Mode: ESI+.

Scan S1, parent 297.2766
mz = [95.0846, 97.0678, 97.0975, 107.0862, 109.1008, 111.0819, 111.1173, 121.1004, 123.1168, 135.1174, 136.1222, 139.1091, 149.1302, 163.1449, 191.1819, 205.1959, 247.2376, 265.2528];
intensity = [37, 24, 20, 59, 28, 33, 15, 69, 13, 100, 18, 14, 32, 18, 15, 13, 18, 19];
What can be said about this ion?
A weak lead: FA 18:1 methyl ester, C19H36O2, [M+H]+. Confidence 0.55. Retention 8.4 min.
Annotated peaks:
95.0846 C7H11+
107.0862 C8H11+
109.1008 C8H13+
111.1173 C8H15+
121.1004 C9H13+
123.1168 C9H15+
135.1174 C10H15+
265.2528 C18H33O+ loss of CH4O

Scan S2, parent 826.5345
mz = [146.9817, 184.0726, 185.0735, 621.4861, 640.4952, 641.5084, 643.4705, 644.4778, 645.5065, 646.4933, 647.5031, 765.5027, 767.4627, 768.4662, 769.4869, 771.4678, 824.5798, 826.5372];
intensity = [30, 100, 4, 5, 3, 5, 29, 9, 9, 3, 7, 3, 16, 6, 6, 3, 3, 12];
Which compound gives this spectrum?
A weak lead: PC 40:9;O, C48H78NO9P, [M+H-H2O]+. A better scan would help confirm this. Confidence 0.65. Retention 8.6 min.
Annotated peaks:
184.0726 C5H15NO4P+
767.4627 C45H68O8P+ loss of C3H9N
826.5372 precursor

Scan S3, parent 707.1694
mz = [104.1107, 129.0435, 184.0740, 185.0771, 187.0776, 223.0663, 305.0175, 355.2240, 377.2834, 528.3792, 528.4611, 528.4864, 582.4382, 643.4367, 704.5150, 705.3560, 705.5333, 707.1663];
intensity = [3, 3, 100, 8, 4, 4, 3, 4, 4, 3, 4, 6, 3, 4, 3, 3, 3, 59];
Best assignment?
Reads as siloxane background ion. A better scan would help confirm this. Confidence 0.93. Retention 8.6 min.

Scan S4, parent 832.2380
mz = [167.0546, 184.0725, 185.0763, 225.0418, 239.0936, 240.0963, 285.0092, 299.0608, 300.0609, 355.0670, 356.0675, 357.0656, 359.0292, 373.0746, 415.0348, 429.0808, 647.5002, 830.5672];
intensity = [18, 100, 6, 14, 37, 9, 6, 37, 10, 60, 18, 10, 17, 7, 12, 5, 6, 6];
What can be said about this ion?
Reads as siloxane background ion. Confidence 0.95. Retention 8.8 min.

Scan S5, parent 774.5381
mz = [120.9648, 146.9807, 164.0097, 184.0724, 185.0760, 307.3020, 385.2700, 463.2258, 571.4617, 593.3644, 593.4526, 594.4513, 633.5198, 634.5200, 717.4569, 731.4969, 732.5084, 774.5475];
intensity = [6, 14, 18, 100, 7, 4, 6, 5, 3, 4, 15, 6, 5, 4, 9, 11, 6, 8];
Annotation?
Best ion formula, uncertain: C45H77NO7P+. Confidence 0.76. Retention 8.8 min.
Annotated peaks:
164.0097 C4H7NO4P+
184.0724 C5H15NO4P+
385.2700 C18H42O6P+
463.2258 C25H36O6P+
731.4969 C43H72O7P+ loss of C2H5N
774.5475 precursor

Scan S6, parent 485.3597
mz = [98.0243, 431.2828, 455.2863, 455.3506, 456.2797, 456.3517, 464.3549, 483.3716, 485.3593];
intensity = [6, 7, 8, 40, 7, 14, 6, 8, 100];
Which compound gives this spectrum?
Precursor loses CH2O to 455.3506. Low-mass fragments fit 98.0243 C4H4NO2+. No formula scored well. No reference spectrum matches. Retention 8.9 min.

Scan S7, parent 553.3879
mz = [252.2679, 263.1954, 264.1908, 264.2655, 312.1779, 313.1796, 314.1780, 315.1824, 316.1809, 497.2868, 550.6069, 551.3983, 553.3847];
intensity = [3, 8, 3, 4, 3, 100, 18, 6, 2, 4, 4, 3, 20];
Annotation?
Best ion formula, uncertain: C30H58NaO5S+. Confidence 0.67. Retention 8.9 min.
Annotated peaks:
313.1796 C15H30NaO3S+
553.3847 precursor
Possible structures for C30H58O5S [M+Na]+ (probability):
Didodecyl 3,3'-sulphinylbispropionate, CCCCCCCCCCCCOC(=O)CC[S+]([O-])CCC(=O)OCCCCCCCCCCCC: 35%
other: 65%

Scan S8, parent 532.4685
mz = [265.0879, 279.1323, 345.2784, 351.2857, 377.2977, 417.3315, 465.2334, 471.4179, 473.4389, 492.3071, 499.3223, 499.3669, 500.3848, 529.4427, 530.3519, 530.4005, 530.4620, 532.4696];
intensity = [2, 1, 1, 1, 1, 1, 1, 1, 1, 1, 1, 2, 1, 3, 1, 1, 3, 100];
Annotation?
Composition C32H63NNaO3+; not identified further. This ion alone may not settle the call. Retention 9.0 min.

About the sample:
Source given for the study: animalia
Mass spectrometer: maXis
Preparation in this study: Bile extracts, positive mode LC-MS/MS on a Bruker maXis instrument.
Material: bile
Method: positive mode LC-MS/MS, maXis
Dataset: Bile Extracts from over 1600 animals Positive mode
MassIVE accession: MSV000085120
